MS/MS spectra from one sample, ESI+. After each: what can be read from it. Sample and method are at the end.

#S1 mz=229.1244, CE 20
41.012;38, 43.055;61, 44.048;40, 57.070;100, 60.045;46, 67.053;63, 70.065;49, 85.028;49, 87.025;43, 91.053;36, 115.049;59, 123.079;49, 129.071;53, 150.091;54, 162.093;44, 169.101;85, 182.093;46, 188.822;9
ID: Low-mass fragments fit 85.028 C4H5O2+, 43.055 C3H7+. Observed at 563 s.

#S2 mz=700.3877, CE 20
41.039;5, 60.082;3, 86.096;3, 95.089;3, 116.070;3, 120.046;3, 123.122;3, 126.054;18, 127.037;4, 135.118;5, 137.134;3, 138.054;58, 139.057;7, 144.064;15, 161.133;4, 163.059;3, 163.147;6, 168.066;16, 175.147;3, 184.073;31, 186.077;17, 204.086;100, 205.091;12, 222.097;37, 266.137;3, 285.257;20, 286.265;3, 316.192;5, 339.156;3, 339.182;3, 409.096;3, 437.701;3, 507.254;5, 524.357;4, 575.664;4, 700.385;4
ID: Low-mass fragments fit 168.066 C8H10NO3+, 144.064 C6H10NO3+, 138.054 C7H8NO2+. Observed at 553 s.

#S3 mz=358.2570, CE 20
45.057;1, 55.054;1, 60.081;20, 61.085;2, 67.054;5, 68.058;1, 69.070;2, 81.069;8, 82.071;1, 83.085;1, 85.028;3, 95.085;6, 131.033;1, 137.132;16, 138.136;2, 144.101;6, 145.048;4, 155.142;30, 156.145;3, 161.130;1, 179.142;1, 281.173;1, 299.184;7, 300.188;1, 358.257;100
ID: A weak lead: CAR 12:1;O, C19H35NO5, [M+H]+. Observed at 560 s.

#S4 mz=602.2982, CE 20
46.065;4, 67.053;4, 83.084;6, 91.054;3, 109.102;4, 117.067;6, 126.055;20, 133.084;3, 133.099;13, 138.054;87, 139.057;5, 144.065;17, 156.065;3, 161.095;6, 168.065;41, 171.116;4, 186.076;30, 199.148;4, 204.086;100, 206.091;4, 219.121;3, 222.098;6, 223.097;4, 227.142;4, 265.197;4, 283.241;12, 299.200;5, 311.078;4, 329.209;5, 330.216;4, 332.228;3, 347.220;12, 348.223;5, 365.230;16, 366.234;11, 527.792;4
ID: Tentative composition C29H48NO10S+. Observed at 561 s.

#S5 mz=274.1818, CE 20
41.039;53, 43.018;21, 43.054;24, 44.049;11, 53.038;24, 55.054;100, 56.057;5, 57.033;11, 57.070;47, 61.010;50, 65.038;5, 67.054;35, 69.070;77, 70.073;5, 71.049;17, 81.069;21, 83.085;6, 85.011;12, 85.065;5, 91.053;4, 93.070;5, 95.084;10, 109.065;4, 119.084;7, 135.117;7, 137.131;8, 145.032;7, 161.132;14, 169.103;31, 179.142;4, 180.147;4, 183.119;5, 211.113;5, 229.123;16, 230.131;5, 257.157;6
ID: Likely formula C14H27NO2S ([M+H]+, ion C14H28NO2S+). Observed at 564 s.

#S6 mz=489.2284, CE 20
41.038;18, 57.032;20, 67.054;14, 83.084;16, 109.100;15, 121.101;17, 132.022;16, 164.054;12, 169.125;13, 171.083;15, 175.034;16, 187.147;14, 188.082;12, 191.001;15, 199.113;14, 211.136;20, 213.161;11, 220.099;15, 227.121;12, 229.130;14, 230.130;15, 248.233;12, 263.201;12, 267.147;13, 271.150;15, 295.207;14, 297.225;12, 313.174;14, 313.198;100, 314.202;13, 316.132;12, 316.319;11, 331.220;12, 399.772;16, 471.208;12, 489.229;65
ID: Neutral losses: C6H8O6 to 313.198. Low-mass fragments fit 121.101 C9H13+, 109.100 C8H13+, 41.038 C3H5+. Observed at 565 s.

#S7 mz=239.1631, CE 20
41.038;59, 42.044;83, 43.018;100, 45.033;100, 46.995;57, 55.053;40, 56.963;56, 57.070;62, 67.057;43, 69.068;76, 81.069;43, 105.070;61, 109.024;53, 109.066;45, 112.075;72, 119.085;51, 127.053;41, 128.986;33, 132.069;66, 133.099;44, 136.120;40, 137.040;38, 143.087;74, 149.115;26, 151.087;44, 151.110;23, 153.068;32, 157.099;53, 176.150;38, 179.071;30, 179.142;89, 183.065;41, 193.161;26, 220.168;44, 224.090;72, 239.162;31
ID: Tentative composition C14H23O3+. Some main peaks are unassigned, so the spectrum may be mixed. Observed at 565 s.

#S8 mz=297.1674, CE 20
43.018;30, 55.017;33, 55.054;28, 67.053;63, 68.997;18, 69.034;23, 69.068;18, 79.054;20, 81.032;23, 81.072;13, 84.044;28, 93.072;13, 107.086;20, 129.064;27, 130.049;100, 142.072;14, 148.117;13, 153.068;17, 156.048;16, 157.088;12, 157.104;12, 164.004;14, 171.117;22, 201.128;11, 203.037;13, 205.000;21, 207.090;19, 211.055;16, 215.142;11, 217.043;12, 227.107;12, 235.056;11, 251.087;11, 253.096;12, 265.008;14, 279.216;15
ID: Low-mass fragments fit 67.053 C5H7+, 55.017 C3H3O+, 43.018 C2H3O+. Observed at 565 s.

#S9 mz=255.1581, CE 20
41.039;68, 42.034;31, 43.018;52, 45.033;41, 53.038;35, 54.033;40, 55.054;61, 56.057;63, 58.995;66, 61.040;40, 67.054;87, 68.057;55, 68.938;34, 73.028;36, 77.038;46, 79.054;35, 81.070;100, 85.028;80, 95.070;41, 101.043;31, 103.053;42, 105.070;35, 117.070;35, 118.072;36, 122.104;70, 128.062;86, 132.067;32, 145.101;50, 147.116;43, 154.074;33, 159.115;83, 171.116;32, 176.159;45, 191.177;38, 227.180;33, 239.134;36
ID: Tentative composition C14H23O4+. The spectrum may be mixed. Observed at 553 s.

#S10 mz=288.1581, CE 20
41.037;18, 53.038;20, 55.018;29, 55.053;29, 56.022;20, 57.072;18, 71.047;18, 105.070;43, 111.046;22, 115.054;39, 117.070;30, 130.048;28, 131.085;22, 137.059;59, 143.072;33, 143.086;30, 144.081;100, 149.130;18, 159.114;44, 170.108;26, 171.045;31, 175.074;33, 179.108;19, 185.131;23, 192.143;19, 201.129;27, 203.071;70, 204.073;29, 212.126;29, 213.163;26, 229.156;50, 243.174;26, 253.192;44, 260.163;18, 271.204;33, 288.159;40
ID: Ion formula C17H22NO3+; adduct and structure open. Observed at 558 s.

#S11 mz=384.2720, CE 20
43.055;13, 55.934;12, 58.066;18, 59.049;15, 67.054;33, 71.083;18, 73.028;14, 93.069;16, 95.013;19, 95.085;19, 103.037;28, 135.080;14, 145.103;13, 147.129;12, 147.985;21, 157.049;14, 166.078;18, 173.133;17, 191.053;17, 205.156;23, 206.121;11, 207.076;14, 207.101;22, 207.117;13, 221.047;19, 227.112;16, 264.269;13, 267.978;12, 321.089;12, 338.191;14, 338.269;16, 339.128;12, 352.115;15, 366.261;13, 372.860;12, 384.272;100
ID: Tentative composition C21H38NO5+. Observed at 564 s.

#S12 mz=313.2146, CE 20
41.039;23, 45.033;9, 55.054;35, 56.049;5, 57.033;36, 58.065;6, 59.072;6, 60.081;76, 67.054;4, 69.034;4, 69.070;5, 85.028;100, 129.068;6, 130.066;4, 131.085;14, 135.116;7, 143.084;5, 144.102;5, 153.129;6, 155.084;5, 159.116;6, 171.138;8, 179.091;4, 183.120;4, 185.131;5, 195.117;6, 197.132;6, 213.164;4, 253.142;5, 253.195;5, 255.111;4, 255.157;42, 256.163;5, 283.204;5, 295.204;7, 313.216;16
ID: Tentative composition C21H29O2+. This scan alone may not settle the call. Observed at 556 s.

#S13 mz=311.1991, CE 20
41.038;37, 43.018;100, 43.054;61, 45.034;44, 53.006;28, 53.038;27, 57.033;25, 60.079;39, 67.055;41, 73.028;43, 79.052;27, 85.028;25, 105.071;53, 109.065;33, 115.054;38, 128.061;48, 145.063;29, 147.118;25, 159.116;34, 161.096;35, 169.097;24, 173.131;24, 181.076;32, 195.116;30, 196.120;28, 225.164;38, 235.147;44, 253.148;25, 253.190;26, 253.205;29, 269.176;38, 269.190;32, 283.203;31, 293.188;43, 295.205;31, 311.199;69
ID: Ion formula C21H27O2+; adduct and structure open. Observed at 556 s.

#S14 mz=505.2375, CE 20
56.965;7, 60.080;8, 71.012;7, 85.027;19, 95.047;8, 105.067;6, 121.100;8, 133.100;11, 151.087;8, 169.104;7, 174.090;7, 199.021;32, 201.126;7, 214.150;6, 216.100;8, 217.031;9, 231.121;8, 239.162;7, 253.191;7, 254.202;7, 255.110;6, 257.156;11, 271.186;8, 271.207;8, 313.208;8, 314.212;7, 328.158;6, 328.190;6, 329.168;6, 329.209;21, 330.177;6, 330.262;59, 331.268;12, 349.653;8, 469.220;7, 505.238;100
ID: Tentative composition C25H38NaO9+. This scan alone may not settle the call. Observed at 563 s.

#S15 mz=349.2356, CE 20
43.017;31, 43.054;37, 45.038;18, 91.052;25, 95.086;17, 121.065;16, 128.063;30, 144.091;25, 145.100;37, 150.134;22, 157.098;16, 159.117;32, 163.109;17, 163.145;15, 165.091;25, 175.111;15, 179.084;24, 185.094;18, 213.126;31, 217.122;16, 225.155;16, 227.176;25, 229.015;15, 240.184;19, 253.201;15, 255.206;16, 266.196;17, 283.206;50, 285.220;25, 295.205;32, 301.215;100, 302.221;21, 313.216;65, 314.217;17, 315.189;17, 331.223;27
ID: Ion formula C21H33O4+; adduct and structure open. Observed at 553 s.

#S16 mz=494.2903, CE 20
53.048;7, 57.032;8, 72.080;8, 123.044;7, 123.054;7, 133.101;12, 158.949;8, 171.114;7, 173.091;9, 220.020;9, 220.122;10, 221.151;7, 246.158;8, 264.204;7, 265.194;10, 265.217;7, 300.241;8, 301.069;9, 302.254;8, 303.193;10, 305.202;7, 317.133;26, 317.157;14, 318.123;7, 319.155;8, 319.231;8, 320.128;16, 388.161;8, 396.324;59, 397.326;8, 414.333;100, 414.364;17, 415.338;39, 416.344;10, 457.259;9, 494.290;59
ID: Neutral losses: SO3 to 414.333. Low-mass fragments fit 173.091 C7H13N2O3+, 133.101 C10H13+, 72.080 C4H10N+. Observed at 565 s.

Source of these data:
Sample origin: Homo sapiens
Instrument: Bruker TIMS tof MS
Study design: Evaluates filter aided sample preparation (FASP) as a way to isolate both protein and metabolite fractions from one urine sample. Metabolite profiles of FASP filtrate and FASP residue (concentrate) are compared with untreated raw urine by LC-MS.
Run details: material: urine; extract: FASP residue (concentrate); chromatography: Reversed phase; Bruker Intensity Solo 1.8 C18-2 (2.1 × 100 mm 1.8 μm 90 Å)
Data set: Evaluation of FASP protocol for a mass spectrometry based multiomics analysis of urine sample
